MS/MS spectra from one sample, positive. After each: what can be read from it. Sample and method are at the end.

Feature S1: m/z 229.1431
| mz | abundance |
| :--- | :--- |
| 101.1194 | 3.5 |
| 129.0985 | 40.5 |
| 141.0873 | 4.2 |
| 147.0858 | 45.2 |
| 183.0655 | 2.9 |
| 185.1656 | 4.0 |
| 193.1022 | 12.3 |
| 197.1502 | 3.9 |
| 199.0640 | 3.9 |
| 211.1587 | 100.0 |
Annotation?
Tentative composition C12H21O4+. A better scan would help confirm this. Much of the strong signal is not assigned to this ion. Retention time: 8.3 min.

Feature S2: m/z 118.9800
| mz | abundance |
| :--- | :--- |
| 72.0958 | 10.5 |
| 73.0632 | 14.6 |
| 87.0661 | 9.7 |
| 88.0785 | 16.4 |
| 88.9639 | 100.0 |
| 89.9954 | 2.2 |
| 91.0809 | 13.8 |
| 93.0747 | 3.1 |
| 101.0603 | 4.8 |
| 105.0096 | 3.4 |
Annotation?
Likely inorganic or metal-containing ion. A better scan would help confirm this. Estimated probability 0.78. Retention time: 8.3 min.

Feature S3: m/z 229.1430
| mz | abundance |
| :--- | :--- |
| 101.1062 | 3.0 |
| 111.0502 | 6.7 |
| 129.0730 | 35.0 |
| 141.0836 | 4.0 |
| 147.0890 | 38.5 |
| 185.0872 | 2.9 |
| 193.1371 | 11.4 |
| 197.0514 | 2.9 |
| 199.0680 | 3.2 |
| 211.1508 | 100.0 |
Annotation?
The ion is C12H21O4+. A better scan would help confirm this. Much of the strong signal is not assigned to this ion. Retention time: 8.3 min.

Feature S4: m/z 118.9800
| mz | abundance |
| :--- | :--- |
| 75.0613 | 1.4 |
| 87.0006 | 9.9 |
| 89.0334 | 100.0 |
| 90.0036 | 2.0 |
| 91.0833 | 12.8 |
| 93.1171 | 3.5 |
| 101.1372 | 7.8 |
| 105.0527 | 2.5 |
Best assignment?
Likely inorganic or metal-containing ion. A better scan would help confirm this. Estimated probability 0.78. Retention time: 8.3 min.

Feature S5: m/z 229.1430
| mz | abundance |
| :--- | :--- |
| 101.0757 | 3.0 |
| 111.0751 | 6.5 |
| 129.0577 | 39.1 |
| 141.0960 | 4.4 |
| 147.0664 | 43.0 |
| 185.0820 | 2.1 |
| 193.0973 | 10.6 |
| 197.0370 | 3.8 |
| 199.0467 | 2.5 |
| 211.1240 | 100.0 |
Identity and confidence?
Tentative composition C12H21O4+. A better scan would help confirm this. Much of the strong signal is not assigned to this ion. Retention time: 8.3 min.

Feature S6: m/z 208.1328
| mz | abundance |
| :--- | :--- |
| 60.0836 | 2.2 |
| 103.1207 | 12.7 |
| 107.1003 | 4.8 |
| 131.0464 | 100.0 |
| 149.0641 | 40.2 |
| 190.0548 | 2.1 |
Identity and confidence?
Tentative composition C12H18NO2+. A better scan would help confirm this. Much of the strong signal is not assigned to this ion. Retention time: 8.3 min.

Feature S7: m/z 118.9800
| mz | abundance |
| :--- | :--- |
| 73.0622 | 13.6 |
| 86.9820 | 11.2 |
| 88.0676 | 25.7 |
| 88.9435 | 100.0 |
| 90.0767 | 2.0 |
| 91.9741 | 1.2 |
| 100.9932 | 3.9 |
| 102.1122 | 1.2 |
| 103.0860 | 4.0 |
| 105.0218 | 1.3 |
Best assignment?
Likely inorganic or metal-containing ion. A better scan would help confirm this. Estimated probability 0.78. Retention time: 8.3 min.

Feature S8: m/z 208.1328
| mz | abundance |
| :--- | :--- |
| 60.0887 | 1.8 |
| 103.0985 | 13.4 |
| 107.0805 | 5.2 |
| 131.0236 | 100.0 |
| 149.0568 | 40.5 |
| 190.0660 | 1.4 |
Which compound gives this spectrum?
Tentative composition C12H18NO2+. A better scan would help confirm this. Much of the strong signal is not assigned to this ion. Retention time: 8.4 min.

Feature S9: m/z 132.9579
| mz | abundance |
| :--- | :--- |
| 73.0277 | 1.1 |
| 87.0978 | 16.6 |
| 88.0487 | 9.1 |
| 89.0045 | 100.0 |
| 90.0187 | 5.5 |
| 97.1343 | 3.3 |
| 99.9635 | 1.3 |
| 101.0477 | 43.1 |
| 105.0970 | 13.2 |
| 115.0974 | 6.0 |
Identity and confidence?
Likely inorganic or metal-containing ion. A better scan would help confirm this. Estimated probability 0.63. Retention time: 8.4 min.

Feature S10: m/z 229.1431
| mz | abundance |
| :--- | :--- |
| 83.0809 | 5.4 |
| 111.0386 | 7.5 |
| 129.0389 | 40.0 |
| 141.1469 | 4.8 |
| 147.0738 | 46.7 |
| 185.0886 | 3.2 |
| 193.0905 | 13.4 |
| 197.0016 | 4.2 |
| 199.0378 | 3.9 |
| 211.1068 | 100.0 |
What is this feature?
Tentative composition C12H21O4+. A better scan would help confirm this. Much of the strong signal is not assigned to this ion. Retention time: 8.4 min.

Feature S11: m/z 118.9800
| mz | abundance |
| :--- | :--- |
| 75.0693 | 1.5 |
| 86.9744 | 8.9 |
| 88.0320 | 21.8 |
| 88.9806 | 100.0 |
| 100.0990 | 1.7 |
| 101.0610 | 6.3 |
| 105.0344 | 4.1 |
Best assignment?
Likely inorganic or metal-containing ion. A better scan would help confirm this. Estimated probability 0.78. Retention time: 8.4 min.

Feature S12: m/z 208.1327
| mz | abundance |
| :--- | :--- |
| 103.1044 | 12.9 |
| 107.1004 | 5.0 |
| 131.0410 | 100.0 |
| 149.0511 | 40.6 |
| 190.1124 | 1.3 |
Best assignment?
Tentative composition C12H18NO2+. A better scan would help confirm this. Much of the strong signal is not assigned to this ion. Retention time: 8.4 min.

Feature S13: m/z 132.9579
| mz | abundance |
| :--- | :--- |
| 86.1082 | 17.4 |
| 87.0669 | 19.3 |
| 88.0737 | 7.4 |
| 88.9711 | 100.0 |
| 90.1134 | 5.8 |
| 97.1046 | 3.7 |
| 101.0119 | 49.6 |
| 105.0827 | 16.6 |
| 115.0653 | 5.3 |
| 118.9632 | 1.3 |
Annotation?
Likely inorganic or metal-containing ion. A better scan would help confirm this. Estimated probability 0.71. Retention time: 8.4 min.

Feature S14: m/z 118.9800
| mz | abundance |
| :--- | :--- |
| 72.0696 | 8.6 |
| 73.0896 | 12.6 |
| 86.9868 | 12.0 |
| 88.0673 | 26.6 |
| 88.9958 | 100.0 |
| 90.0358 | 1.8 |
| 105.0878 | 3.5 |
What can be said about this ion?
Likely inorganic or metal-containing ion. A better scan would help confirm this. Estimated probability 0.78. Retention time: 8.4 min.

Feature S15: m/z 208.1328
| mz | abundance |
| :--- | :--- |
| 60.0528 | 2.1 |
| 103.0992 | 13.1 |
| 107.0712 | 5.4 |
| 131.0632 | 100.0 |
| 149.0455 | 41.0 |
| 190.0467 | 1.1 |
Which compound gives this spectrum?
Tentative composition C12H18NO2+. A better scan would help confirm this. Much of the strong signal is not assigned to this ion. Retention time: 8.4 min.

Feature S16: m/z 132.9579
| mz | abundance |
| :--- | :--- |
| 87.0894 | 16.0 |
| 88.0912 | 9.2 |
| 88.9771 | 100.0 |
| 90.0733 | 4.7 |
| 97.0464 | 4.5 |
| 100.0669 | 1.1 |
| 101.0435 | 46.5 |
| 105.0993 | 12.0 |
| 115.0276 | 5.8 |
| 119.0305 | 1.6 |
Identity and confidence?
Likely inorganic or metal-containing ion. A better scan would help confirm this. Estimated probability 0.58. Retention time: 8.4 min.

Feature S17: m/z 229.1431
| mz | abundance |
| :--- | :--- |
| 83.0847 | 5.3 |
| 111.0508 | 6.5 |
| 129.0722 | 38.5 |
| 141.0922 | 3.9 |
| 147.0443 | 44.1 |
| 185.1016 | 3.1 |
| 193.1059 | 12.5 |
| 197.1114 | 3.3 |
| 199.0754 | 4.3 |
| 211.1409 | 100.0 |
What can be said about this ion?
Tentative composition C12H21O4+. A better scan would help confirm this. Much of the strong signal is not assigned to this ion. Retention time: 8.4 min.

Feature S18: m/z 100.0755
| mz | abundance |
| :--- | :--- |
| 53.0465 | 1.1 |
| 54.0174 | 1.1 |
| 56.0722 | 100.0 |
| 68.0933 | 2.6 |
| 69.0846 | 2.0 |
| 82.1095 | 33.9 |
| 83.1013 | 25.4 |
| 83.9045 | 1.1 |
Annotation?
Tentative composition C5H10NO+. Much of the strong signal is not assigned to this ion. Retention time: 8.4 min.

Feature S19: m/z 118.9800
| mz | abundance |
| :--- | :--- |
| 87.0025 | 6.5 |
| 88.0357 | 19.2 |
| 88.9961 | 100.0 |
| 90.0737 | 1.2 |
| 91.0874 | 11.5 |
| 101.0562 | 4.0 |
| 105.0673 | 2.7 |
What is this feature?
Likely inorganic or metal-containing ion. A better scan would help confirm this. Estimated probability 0.78. Retention time: 8.4 min.

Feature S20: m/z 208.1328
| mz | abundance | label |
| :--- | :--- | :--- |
| 107.1252 | 4.3 |  |
| 131.1058 | 100.0 | C7H15O2+ (C5H3N lost) |
| 149.1058 | 39.1 |  |
What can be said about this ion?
Tentative composition C12H18NO2+. A better scan would help confirm this. Estimated probability 0.82. Retention time: 8.4 min.

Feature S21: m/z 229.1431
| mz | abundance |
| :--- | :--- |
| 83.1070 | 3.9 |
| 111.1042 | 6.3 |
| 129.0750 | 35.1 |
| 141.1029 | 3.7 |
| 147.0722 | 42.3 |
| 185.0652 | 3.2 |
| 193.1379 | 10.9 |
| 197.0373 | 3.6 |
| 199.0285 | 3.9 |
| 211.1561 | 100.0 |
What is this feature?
Tentative composition C12H21O4+. A better scan would help confirm this. Much of the strong signal is not assigned to this ion. Retention time: 8.4 min.

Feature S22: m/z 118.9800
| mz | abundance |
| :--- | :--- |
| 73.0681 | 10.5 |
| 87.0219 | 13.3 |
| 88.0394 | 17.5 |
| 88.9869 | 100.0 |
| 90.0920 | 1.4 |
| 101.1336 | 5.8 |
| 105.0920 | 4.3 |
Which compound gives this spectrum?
Likely inorganic or metal-containing ion. A better scan would help confirm this. Estimated probability 0.78. Retention time: 8.4 min.

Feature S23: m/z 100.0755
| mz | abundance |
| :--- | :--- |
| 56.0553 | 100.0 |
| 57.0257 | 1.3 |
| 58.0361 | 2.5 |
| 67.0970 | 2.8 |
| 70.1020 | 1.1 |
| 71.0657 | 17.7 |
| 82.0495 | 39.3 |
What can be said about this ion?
Tentative composition C5H10NO+. Much of the strong signal is not assigned to this ion. Retention time: 8.4 min.

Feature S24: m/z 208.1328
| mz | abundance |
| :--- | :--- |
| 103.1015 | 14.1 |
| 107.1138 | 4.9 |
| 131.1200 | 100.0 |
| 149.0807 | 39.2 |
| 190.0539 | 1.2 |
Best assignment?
Tentative composition C12H18NO2+. A better scan would help confirm this. Much of the strong signal is not assigned to this ion. Retention time: 8.4 min.

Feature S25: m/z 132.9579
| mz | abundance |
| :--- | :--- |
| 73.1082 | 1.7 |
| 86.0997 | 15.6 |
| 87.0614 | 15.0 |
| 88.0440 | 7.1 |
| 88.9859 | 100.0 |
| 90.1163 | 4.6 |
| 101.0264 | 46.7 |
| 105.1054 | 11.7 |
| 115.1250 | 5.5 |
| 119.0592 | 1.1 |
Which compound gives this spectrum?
Likely inorganic or metal-containing ion. A better scan would help confirm this. Estimated probability 0.61. Retention time: 8.4 min.

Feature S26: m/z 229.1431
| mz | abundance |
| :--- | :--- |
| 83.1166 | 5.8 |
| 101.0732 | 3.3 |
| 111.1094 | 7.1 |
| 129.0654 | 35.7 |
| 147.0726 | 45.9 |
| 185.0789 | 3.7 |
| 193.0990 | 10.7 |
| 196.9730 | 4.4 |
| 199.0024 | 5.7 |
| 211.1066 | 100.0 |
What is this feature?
Tentative composition C12H21O4+. A better scan would help confirm this. Much of the strong signal is not assigned to this ion. Retention time: 8.4 min.

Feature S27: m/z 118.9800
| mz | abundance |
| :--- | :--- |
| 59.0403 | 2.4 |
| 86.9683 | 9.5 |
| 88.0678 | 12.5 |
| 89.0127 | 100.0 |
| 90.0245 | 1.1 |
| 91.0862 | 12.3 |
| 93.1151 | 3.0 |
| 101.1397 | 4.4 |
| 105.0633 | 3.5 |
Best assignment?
Likely inorganic or metal-containing ion. A better scan would help confirm this. Estimated probability 0.78. Retention time: 8.4 min.

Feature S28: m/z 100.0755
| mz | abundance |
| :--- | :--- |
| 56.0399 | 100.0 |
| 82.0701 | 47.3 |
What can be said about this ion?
Tentative composition C5H10NO+. A better scan would help confirm this. Much of the strong signal is not assigned to this ion. Retention time: 8.4 min.

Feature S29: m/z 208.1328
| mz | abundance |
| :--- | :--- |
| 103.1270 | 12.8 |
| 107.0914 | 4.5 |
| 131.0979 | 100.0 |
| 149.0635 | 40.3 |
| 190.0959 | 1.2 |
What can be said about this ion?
Tentative composition C12H18NO2+. A better scan would help confirm this. Much of the strong signal is not assigned to this ion. Retention time: 8.4 min.

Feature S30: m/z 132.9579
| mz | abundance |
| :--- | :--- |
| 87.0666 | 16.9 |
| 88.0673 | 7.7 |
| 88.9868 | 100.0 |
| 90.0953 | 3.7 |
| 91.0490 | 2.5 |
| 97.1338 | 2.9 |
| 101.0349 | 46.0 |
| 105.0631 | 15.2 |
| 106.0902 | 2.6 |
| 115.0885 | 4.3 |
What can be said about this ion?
Likely inorganic or metal-containing ion. A better scan would help confirm this. Estimated probability 0.60. Retention time: 8.5 min.

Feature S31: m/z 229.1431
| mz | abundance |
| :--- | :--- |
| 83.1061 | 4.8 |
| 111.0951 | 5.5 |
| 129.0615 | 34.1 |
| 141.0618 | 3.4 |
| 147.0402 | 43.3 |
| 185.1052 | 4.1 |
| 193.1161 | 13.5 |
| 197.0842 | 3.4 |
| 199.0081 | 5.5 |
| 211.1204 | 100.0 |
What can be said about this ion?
Tentative composition C12H21O4+. A better scan would help confirm this. Much of the strong signal is not assigned to this ion. Retention time: 8.5 min.

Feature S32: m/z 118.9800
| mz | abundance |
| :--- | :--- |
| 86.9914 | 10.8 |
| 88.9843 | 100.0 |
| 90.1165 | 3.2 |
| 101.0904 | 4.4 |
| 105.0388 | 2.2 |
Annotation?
Likely inorganic or metal-containing ion. A better scan would help confirm this. Estimated probability 0.78. Retention time: 8.5 min.

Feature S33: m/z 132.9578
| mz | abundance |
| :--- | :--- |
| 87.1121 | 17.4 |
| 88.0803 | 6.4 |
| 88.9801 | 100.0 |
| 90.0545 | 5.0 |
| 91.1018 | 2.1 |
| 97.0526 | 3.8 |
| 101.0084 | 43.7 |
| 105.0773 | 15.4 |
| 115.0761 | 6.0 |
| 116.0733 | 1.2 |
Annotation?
Likely inorganic or metal-containing ion. A better scan would help confirm this. Estimated probability 0.69. Retention time: 8.5 min.

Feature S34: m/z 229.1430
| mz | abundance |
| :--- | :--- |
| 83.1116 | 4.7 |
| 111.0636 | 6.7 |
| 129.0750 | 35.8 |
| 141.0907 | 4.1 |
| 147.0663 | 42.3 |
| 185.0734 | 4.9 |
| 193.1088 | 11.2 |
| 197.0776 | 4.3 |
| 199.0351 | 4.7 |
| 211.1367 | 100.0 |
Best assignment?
Tentative composition C12H21O4+. A better scan would help confirm this. Much of the strong signal is not assigned to this ion. Retention time: 8.5 min.

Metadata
Species: Homo sapiens
Mass spectrometer: LTQ Orbitrap Velos (Thermo Scientific)
Material: maternal plasma
Title: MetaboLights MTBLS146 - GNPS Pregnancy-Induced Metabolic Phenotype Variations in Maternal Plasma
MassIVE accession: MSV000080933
